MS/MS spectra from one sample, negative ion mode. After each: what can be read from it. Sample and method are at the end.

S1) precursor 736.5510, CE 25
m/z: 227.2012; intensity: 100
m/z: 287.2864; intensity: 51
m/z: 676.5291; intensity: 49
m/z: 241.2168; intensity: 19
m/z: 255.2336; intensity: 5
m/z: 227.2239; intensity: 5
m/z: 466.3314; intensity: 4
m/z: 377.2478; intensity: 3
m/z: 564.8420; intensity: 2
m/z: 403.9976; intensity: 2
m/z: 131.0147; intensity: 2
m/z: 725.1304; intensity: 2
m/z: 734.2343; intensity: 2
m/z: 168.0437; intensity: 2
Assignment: A weak lead: PC O-30:0, C38H78NO7P, [M+HCOO]-. Estimated probability 0.67. Observed at 535 s.
Peaks: 227.2012 = C14H27O2- | 241.2168 = C15H29O2- | 255.2336 = C16H31O2- | 466.3314 = C23H49NO6P- | 676.5291 = C37H75NO7P- loss of C2H4O2

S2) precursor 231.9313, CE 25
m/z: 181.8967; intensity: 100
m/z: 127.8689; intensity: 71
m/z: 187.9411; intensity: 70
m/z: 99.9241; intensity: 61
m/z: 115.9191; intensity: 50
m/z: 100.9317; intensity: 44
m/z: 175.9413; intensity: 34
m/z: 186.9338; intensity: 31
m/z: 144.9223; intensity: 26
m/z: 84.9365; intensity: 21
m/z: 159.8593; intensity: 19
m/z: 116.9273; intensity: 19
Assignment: Reads as inorganic or metal-containing ion. Estimated probability 0.80. Observed at 521 s.

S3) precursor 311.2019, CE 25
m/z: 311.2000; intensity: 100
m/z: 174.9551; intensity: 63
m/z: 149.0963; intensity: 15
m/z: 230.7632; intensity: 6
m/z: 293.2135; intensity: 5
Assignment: Ion formula probably C21H27O2-. Observed at 518 s.

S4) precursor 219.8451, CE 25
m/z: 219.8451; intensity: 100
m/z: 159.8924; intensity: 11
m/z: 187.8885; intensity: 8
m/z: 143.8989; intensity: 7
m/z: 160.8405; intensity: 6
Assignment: Reads as inorganic or metal-containing ion. Estimated probability 0.80. Observed at 528 s.

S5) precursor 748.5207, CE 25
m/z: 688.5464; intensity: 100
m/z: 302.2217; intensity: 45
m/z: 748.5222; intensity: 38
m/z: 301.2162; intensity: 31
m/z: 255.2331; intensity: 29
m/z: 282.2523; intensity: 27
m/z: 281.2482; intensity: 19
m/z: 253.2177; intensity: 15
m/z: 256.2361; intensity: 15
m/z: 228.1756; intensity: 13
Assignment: The ion is C40H76O10P-. The selected precursor is its M+1 isotope peak. Observed at 514 s.

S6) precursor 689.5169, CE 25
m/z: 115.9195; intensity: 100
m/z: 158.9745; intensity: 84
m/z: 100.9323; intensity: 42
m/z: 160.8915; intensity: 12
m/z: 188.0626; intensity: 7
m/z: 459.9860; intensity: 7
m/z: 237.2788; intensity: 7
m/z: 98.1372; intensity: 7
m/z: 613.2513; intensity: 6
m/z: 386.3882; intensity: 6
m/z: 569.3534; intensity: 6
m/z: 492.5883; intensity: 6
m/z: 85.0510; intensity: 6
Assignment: Reads as inorganic or metal-containing ion. Estimated probability 0.80. Observed at 535 s.

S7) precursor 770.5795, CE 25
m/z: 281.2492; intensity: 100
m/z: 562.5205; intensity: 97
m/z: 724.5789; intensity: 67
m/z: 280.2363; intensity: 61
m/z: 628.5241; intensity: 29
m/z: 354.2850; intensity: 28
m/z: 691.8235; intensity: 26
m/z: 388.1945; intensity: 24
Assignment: Probably HexCer 36:2;O2, C42H79NO8, as [M+HCOO]-. Observed at 522 s.

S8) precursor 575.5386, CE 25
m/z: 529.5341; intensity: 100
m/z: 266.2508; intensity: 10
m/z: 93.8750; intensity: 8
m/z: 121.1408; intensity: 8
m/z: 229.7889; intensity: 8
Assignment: Reads as inorganic or metal-containing ion. Estimated probability 0.65. Observed at 536 s.

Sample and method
Organism: Homo sapiens
MS platform: Thermo Q Exactive Orbitrap
Run details: blank injection
Run details: strain: RCC4; material: renal cancer cells; extract: methanol-chloroform lipid extraction; medium: DMEM with 10% fetal bovine serum; genotype: control shRNA (shNC); method: negative ion mode
Title: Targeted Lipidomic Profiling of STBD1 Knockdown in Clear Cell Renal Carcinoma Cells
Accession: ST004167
